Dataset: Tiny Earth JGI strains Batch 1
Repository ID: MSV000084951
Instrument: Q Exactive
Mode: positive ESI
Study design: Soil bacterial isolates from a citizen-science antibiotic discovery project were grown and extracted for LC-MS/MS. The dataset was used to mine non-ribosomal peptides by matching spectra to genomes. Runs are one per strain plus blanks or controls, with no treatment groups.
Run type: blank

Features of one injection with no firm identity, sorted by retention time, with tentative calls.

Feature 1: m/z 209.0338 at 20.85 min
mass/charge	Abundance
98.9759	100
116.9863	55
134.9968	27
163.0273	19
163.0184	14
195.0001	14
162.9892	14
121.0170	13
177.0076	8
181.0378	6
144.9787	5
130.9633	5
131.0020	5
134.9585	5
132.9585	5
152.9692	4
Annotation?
Likely calcium adduct ion: CaC5H13O6+. A better scan would help confirm this. Confidence 0.84.

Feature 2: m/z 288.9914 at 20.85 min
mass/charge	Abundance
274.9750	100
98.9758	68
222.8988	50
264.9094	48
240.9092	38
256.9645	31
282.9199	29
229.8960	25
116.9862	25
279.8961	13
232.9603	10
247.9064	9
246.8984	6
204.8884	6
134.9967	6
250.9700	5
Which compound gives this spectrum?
Reads as inorganic or metal-containing ion. Confidence 0.65.

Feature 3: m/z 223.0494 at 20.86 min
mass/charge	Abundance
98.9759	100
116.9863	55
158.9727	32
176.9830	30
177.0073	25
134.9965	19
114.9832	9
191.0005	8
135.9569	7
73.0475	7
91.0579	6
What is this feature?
Likely calcium adduct ion: CaC6H15O6+. Confidence 0.97.
